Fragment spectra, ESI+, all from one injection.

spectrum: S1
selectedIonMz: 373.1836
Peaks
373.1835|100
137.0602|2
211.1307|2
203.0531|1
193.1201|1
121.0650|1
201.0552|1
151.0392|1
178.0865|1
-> Tentative composition C16H30NaO8+. Confidence 0.75. Collision energy 27.5.
Possible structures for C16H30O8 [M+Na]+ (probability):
  C=CC(C)(O)CCC(O)C(C)(C)OC1OC(CO)C(O)C(O)C1O, p=0.14
  O=C(O)CCCCCCCCCOC1OC(CO)C(O)C(O)C1O, p=0.04
  not listed, p=0.82
Assigned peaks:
  121.0650 C8H9O+
  137.0602 C8H9O2+
  151.0392 C8H7O3+
  193.1201 C10H18NaO2+ (C6H12O6 lost)
  203.0531 C6H12NaO6+ (C10H18O2 lost)
  211.1307 C10H20NaO3+ (C6H10O5 lost)
  373.1835 precursor

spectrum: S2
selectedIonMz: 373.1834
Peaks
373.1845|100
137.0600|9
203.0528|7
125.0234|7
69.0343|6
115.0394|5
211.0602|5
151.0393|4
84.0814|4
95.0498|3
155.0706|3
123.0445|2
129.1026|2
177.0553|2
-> Low-mass fragments fit 155.0706 C8H11O3+, 137.0600 C8H9O2+, 129.1026 C6H13N2O+, 125.0234 C6H5O3+, 123.0445 C7H7O2+, 115.0394 C5H7O3+, 95.0498 C6H7O+, 84.0814 C5H10N+. Possible markers: 84.0814 (lysine or pipecolate immonium). Collision energy 27.5.

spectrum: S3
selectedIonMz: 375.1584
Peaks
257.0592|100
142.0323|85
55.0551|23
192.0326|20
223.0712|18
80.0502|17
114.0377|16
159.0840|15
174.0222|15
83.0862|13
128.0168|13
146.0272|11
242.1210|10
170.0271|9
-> Tentative composition C16H27N2O6S+. Confidence 0.63. Collision energy 27.5.
Assigned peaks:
  55.0551 C4H7+
  80.0502 C5H6N+
  83.0862 C6H11+
  114.0377 C5H8NS+
  128.0168 C5H6NOS+
  142.0323 C6H8NOS+
  146.0272 C5H8NO2S+
  159.0840 C8H15OS+
  170.0271 C7H8NO2S+
  174.0222 C6H8NO3S+
  192.0326 C6H10NO4S+ (C10H17NO2 lost)
  223.0712 C10H11N2O4+ (C6H16O2S lost)
  242.1210 C12H20NO2S+ (C4H7NO4 lost)
  257.0592 C10H13N2O4S+ (C6H14O2 lost)

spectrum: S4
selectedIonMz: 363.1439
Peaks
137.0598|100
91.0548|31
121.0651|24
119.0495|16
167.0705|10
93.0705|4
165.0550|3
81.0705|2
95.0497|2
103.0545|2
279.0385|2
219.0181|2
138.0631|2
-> Likely formula C19H22O7 ([M+H]+, ion C19H23O7+). Confidence 0.72. Collision energy 27.5.
Assigned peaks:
  91.0548 C7H7+
  93.0705 C7H9+
  119.0495 C8H7O+
  121.0651 C8H9O+
  137.0598 C8H9O2+
  167.0705 C9H11O3+ (C10H12O4 lost)

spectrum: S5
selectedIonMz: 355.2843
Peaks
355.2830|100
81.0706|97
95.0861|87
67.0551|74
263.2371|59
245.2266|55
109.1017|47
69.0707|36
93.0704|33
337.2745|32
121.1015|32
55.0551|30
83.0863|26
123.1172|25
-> Precursor loses H2O to 337.2745. Low-mass fragments fit 123.1172 C9H15+, 121.1015 C9H13+, 109.1017 C8H13+, 95.0861 C7H11+, 93.0704 C7H9+, 81.0706 C6H9+. Collision energy 27.5.

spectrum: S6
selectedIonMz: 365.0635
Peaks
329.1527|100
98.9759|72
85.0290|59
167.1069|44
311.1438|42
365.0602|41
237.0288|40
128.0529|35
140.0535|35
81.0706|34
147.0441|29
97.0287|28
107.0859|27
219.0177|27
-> Low-mass fragments fit 107.0859 C8H11+, 97.0287 C5H5O2+, 85.0290 C4H5O2+, 81.0706 C6H9+. Collision energy 27.5.

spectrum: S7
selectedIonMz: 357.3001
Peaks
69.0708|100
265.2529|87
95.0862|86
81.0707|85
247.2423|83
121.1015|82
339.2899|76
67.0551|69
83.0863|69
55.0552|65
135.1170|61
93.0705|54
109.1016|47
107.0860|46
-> Tentatively the lipid MG 18:1 (C21H40O4, [M+H]+). Confidence 0.51. Collision energy 27.5.
Assigned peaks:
  55.0552 C4H7+
  67.0551 C5H7+
  69.0708 C5H9+
  81.0707 C6H9+
  83.0863 C6H11+
  93.0705 C7H9+
  95.0862 C7H11+
  107.0860 C8H11+
  109.1016 C8H13+
  121.1015 C9H13+
  135.1170 C10H15+
  247.2423 C18H31+ (C3H10O4 lost)
  265.2529 C18H33O+ (C3H8O3 lost)
  339.2899 C21H39O3+ (H2O lost)

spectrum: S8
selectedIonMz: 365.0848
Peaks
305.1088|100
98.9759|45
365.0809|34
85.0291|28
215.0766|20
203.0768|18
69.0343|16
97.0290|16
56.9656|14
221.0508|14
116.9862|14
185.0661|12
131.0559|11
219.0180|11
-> Low-mass fragments fit 97.0290 C5H5O2+, 85.0291 C4H5O2+. Collision energy 27.5.

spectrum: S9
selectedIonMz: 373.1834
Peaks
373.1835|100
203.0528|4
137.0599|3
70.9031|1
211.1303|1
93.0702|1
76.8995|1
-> Tentative composition C16H30NaO8+. Confidence 0.86. Collision energy 27.5.
Possible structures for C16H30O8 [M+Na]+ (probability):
  CC(=CCOC1OC(CO)C(O)C(O)C1O)CCC(O)C(C)(C)O, p=0.20
  C=CC(C)(CCC(O)C(C)(C)O)OC1OC(CO)C(O)C(O)C1O, p=0.13
  p-Menthane-1,2,8-triol 8-glucoside, CC1(O)CCC(C(C)(C)OC2OC(CO)C(O)C(O)C2O)CC1O, p=0.07
  not listed, p=0.60
Assigned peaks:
  93.0702 C7H9+
  137.0599 C8H9O2+
  203.0528 C6H12NaO6+ (C10H18O2 lost)
  211.1303 C10H20NaO3+ (C6H10O5 lost)
  373.1835 precursor

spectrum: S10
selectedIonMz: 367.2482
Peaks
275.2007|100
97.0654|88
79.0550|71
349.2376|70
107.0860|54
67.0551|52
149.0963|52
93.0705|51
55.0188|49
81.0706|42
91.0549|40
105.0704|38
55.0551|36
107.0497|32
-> Tentatively the lipid MG 18:4;O (C21H34O5, [M+H]+). Confidence 0.69. Collision energy 27.5.
Assigned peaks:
  55.0188 C3H3O+
  55.0551 C4H7+
  67.0551 C5H7+
  79.0550 C6H7+
  81.0706 C6H9+
  91.0549 C7H7+
  93.0705 C7H9+
  97.0654 C6H9O+
  105.0704 C8H9+
  107.0497 C7H7O+
  107.0860 C8H11+
  149.0963 C10H13O+
  275.2007 C18H27O2+ (C3H8O3 lost)
  349.2376 C21H33O4+ (H2O lost)

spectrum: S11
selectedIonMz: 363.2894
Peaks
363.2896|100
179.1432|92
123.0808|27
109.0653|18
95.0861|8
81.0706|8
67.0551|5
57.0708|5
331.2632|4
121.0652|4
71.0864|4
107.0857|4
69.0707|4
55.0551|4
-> [M+H]+ of C23H38O3; a weak lead is methyl 11-(3,4-dimethyl-5-pentylfuran-2-yl)undec-10-enoate, CCCCCc1oc(C=CCCCCCCCCC(=O)OC)c(C)c1C or something close to it. Class: Fatty Acyls. Confidence 0.57. Collision energy 27.5.
Possible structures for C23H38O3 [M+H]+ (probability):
  methyl 11-(3,4-dimethyl-5-pentylfuran-2-yl)undec-10-enoate, CCCCCc1oc(C=CCCCCCCCCC(=O)OC)c(C)c1C, p=0.57
  not listed, p=0.43
Assigned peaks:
  57.0708 C4H9+
  67.0551 C5H7+
  69.0707 C5H9+
  71.0864 C5H11+
  81.0706 C6H9+
  95.0861 C7H11+
  107.0857 C8H11+
  109.0653 C7H9O+
  121.0652 C8H9O+
  123.0808 C8H11O+
  179.1432 C12H19O+ (C11H20O2 lost)
  331.2632 C22H35O2+ (CH4O lost)
  363.2896 precursor

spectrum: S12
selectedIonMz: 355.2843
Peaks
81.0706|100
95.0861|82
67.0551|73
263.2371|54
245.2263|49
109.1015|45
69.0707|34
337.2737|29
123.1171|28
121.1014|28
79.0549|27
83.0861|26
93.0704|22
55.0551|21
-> Likely formula C21H38O4 ([M+H]+, ion C21H39O4+). Confidence 0.96. Collision energy 27.5.
Assigned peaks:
  55.0551 C4H7+
  67.0551 C5H7+
  69.0707 C5H9+
  79.0549 C6H7+
  81.0706 C6H9+
  83.0861 C6H11+
  93.0704 C7H9+
  95.0861 C7H11+
  109.1015 C8H13+
  121.1014 C9H13+
  123.1171 C9H15+
  245.2263 C18H29+ (C3H10O4 lost)
  263.2371 C18H31O+ (C3H8O3 lost)
  337.2737 C21H37O3+ (H2O lost)

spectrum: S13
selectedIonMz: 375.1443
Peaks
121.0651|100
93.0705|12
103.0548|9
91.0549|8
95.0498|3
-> Tentative composition C20H23O7+. Confidence 0.71. Collision energy 27.5.
Assigned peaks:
  91.0549 C7H7+
  93.0705 C7H9+
  103.0548 C8H7+
  121.0651 C8H9O+

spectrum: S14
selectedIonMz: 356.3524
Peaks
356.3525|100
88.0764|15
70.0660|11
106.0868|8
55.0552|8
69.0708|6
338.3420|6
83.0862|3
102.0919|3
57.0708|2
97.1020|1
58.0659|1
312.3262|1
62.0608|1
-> [M+H]+ of C22H45NO2; probably n-oleyldiethanolamine, CCCCCCCCC=CCCCCCCCCN(CCO)CCO or a near isomer. Confidence 0.72. Collision energy 27.5.
Possible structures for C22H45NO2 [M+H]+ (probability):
  n-oleyldiethanolamine, CCCCCCCCC=CCCCCCCCCN(CCO)CCO, p=0.72
  not listed, p=0.28
Assigned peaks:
  55.0552 C4H7+
  57.0708 C4H9+
  58.0659 C3H8N+
  69.0708 C5H9+
  70.0660 C4H8N+
  83.0862 C6H11+
  88.0764 C4H10NO+
  97.1020 C7H13+
  102.0919 C5H12NO+
  106.0868 C4H12NO2+
  312.3262 C20H42NO+ (C2H4O lost)
  338.3420 C22H44NO+ (H2O lost)
  356.3525 precursor

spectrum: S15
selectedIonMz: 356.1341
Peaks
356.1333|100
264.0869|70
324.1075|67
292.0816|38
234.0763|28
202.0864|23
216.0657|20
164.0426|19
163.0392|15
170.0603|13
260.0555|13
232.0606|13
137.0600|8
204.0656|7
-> Tentative composition C16H22NO8+. Confidence 0.63. Collision energy 27.5.
Assigned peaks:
  137.0600 C8H9O2+
  163.0392 C9H7O3+ (C7H15NO5 lost)
  170.0603 C11H8NO+ (C5H14O7 lost)
  202.0864 C12H12NO2+ (C4H10O6 lost)
  204.0656 C11H10NO3+ (C5H12O5 lost)
  234.0763 C12H12NO4+ (C4H10O4 lost)
  260.0555 C13H10NO5+ (C3H12O3 lost)
  264.0869 C13H14NO5+ (C3H8O3 lost)
  292.0816 C14H14NO6+ (C2H8O2 lost)
  324.1075 C15H18NO7+ (CH4O lost)
  356.1333 precursor

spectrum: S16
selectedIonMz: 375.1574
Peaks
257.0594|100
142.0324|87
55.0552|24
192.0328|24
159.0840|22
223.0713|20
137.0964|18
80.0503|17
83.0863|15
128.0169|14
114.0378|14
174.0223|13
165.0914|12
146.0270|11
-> Tentative composition C16H27N2O6S+. Confidence 0.63. Collision energy 27.5.
Assigned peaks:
  55.0552 C4H7+
  80.0503 C5H6N+
  83.0863 C6H11+
  114.0378 C5H8NS+
  128.0169 C5H6NOS+
  137.0964 C9H13O+
  142.0324 C6H8NOS+
  146.0270 C5H8NO2S+
  159.0840 C8H15OS+
  165.0914 C10H13O2+
  174.0223 C6H8NO3S+
  192.0328 C6H10NO4S+ (C10H17NO2 lost)
  223.0713 C10H11N2O4+ (C6H16O2S lost)
  257.0594 C10H13N2O4S+ (C6H14O2 lost)

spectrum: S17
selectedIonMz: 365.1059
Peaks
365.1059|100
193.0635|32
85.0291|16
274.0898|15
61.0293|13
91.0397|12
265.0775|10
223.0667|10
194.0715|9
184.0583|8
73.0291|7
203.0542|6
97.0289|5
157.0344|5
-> Tentative composition C12H22NaO11+. Confidence 0.52. Collision energy 27.5.
Assigned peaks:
  61.0293 C2H5O2+
  73.0291 C3H5O2+
  85.0291 C4H5O2+
  91.0397 C3H7O3+
  97.0289 C5H5O2+
  157.0344 C3H9O7+
  365.1059 precursor

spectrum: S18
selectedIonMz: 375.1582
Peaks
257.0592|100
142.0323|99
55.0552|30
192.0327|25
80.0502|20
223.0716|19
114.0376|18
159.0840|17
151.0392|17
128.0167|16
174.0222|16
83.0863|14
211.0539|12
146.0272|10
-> Tentative composition C16H27N2O6S+. Confidence 0.63. Collision energy 27.5.
Assigned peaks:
  55.0552 C4H7+
  80.0502 C5H6N+
  83.0863 C6H11+
  114.0376 C5H8NS+
  128.0167 C5H6NOS+
  142.0323 C6H8NOS+
  146.0272 C5H8NO2S+
  151.0392 C8H7O3+
  159.0840 C8H15OS+
  174.0222 C6H8NO3S+
  192.0327 C6H10NO4S+ (C10H17NO2 lost)
  211.0539 C9H11N2O2S+ (C7H16O4 lost)
  223.0716 C10H11N2O4+ (C6H16O2S lost)
  257.0592 C10H13N2O4S+ (C6H14O2 lost)

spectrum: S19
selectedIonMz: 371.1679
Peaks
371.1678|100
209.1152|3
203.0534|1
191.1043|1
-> Likely formula C16H28O8 ([M+Na]+, ion C16H28NaO8+). Confidence 0.81. Collision energy 27.5.
Possible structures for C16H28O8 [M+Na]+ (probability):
  10-Hydroxylinalyl oxide 7-glucoside, C=CC1(CO)CCC(C(C)(C)OC2OC(CO)C(O)C(O)C2O)O1, p=0.13
  CC(=CCC(O)C=CC(C)OC1OC(CO)C(O)C(O)C1O)CO, p=0.06
  C=CC1(C)CCC(OC2OC(CO)C(O)C(O)C2O)(C(C)(C)O)O1, p=0.05
  not listed, p=0.76
Assigned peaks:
  191.1043 C10H16NaO2+ (C6H12O6 lost)
  203.0534 C6H12NaO6+ (C10H16O2 lost)
  209.1152 C10H18NaO3+ (C6H10O5 lost)
  371.1678 precursor

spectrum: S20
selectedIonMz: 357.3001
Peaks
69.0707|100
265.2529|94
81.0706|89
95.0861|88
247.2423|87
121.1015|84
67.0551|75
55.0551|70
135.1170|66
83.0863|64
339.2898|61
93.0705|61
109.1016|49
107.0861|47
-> Tentatively the lipid MG 18:1 (C21H40O4, [M+H]+). Confidence 0.51. Collision energy 27.5.
Assigned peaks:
  55.0551 C4H7+
  67.0551 C5H7+
  69.0707 C5H9+
  81.0706 C6H9+
  83.0863 C6H11+
  93.0705 C7H9+
  95.0861 C7H11+
  107.0861 C8H11+
  109.1016 C8H13+
  121.1015 C9H13+
  135.1170 C10H15+
  247.2423 C18H31+ (C3H10O4 lost)
  265.2529 C18H33O+ (C3H8O3 lost)
  339.2898 C21H39O3+ (H2O lost)

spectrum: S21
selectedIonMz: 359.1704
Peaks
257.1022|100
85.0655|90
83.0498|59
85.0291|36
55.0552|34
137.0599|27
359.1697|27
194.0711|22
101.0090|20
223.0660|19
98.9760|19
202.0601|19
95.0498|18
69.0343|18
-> Tentative composition C17H27O8+. Confidence 0.88. Collision energy 27.5.
Assigned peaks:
  55.0552 C4H7+
  69.0343 C4H5O+
  83.0498 C5H7O+
  85.0291 C4H5O2+
  85.0655 C5H9O+
  95.0498 C6H7O+
  137.0599 C8H9O2+
  257.1022 C12H17O6+ (C5H10O2 lost)
  359.1697 precursor

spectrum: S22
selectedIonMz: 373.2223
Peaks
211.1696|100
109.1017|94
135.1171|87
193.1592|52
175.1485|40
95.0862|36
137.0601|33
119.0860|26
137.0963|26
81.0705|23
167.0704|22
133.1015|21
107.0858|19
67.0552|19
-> Likely formula C19H32O7 ([M+H]+, ion C19H33O7+). Class: Fatty Acyls. Confidence 0.95. Collision energy 27.5.
Possible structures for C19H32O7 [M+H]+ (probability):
  CC1=CC(=O)CC(C)(C)C1CCC(C)OC1OC(CO)C(O)C(O)C1O, p=0.12
  not listed, p=0.88
Assigned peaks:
  67.0552 C5H7+
  81.0705 C6H9+
  95.0862 C7H11+
  107.0858 C8H11+
  109.1017 C8H13+
  119.0860 C9H11+
  133.1015 C10H13+
  135.1171 C10H15+
  137.0601 C8H9O2+
  137.0963 C9H13O+
  167.0704 C9H11O3+
  175.1485 C13H19+ (C6H14O7 lost)
  193.1592 C13H21O+ (C6H12O6 lost)
  211.1696 C13H23O2+ (C6H10O5 lost)

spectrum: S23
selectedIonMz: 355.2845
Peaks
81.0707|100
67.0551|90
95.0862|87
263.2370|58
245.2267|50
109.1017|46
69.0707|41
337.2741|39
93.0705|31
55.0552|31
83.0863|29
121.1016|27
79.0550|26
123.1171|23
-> Likely formula C21H38O4 ([M+H]+, ion C21H39O4+). Confidence 0.97. Collision energy 27.5.
Assigned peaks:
  55.0552 C4H7+
  67.0551 C5H7+
  69.0707 C5H9+
  79.0550 C6H7+
  81.0707 C6H9+
  83.0863 C6H11+
  93.0705 C7H9+
  95.0862 C7H11+
  109.1017 C8H13+
  121.1016 C9H13+
  123.1171 C9H15+
  245.2267 C18H29+ (C3H10O4 lost)
  263.2370 C18H31O+ (C3H8O3 lost)
  337.2741 C21H37O3+ (H2O lost)

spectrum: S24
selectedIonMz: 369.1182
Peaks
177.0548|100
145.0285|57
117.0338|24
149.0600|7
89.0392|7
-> [M+H]+ of C17H20O9; best candidate, uncertain: 3-O-Feruloylquinic acid, COc1cc(C=CC(=O)OC2CC(O)(C(=O)O)CC(O)C2O)ccc1O. Class: Organooxygen compounds. Confidence 0.67. Collision energy 27.5.
Possible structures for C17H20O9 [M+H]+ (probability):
  3-O-Feruloylquinic acid, COc1cc(C=CC(=O)OC2CC(O)(C(=O)O)CC(O)C2O)ccc1O, p=0.67
  COc1ccc(C=CC(=O)OC2CC(O)(C(=O)O)CC(O)C2O)cc1O, p=0.08
  4-Feruloylquinic acid, COc1cc(C=CC(=O)OC2C(O)CC(O)(C(=O)O)CC2O)ccc1O, p=0.04
  not listed, p=0.21
Assigned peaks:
  89.0392 C7H5+
  117.0338 C8H5O+
  145.0285 C9H5O2+
  149.0600 C9H9O2+
  177.0548 C10H9O3+ (C7H12O6 lost)

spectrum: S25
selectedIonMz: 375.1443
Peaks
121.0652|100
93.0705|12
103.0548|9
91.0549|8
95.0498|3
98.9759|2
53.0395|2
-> Tentative composition C20H23O7+. Confidence 0.71. Collision energy 27.5.
Assigned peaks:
  91.0549 C7H7+
  93.0705 C7H9+
  103.0548 C8H7+
  121.0652 C8H9O+

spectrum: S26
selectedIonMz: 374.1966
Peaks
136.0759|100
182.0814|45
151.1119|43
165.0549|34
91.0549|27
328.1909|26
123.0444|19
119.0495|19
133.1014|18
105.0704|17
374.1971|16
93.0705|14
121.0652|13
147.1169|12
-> [M+H]+ of C21H27NO5; best candidate, uncertain: CCC=CCC1C(=O)CCC1CC(=O)NC(Cc1ccc(O)cc1)C(=O)O. Class: Carboxylic acids and derivatives. Confidence 0.62. Collision energy 27.5.
Possible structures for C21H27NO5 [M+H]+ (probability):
  CCC=CCC1C(=O)CCC1CC(=O)NC(Cc1ccc(O)cc1)C(=O)O, p=0.62
  not listed, p=0.38
Assigned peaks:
  91.0549 C7H7+
  93.0705 C7H9+
  105.0704 C8H9+
  119.0495 C8H7O+
  121.0652 C8H9O+
  123.0444 C7H7O2+
  133.1014 C10H13+
  136.0759 C8H10NO+
  147.1169 C11H15+
  151.1119 C10H15O+
  165.0549 C9H9O3+
  182.0814 C9H12NO3+ (C12H16O2 lost)
  328.1909 C20H26NO3+ (CH2O2 lost)
  374.1971 precursor

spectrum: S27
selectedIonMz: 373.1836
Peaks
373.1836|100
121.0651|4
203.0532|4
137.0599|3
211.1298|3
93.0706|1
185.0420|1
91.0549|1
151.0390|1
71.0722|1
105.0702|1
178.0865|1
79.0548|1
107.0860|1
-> Tentative composition C16H30NaO8+. Confidence 0.61. Collision energy 27.5.
Assigned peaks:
  79.0548 C6H7+
  91.0549 C7H7+
  93.0706 C7H9+
  105.0702 C8H9+
  107.0860 C8H11+
  121.0651 C8H9O+
  137.0599 C8H9O2+
  151.0390 C8H7O3+
  185.0420 C6H10NaO5+ (C10H20O3 lost)
  203.0532 C6H12NaO6+ (C10H18O2 lost)
  373.1836 precursor

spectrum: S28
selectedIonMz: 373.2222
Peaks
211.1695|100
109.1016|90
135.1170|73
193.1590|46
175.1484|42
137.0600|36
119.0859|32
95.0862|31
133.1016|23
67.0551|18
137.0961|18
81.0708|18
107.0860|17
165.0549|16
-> Likely formula C19H32O7 ([M+H]+, ion C19H33O7+). Class: Fatty Acyls. Confidence 0.94. Collision energy 27.5.
Possible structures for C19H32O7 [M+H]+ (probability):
  CC1=CC(=O)CC(C)(C)C1CCC(C)OC1OC(CO)C(O)C(O)C1O, p=0.12
  not listed, p=0.88
Assigned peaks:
  67.0551 C5H7+
  81.0708 C6H9+
  95.0862 C7H11+
  107.0860 C8H11+
  109.1016 C8H13+
  119.0859 C9H11+
  133.1016 C10H13+
  135.1170 C10H15+
  137.0600 C8H9O2+
  137.0961 C9H13O+
  165.0549 C9H9O3+
  175.1484 C13H19+ (C6H14O7 lost)
  193.1590 C13H21O+ (C6H12O6 lost)
  211.1695 C13H23O2+ (C6H10O5 lost)

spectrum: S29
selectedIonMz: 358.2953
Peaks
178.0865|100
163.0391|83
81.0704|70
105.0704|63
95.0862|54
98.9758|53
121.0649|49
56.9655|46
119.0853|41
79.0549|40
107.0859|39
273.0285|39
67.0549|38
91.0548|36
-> Tentative composition C20H40NO4+. Confidence 0.83. Collision energy 27.5.
Assigned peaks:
  67.0549 C5H7+
  79.0549 C6H7+
  81.0704 C6H9+
  91.0548 C7H7+
  95.0862 C7H11+
  105.0704 C8H9+
  107.0859 C8H11+
  119.0853 C9H11+
  121.0649 C8H9O+

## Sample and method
Species named by the depositors: Osmanthus fragrans
MS platform: Q Exactive
Dataset: Reference metabolome of Osmanthus fragrans, several tissues, redundant spectra removed
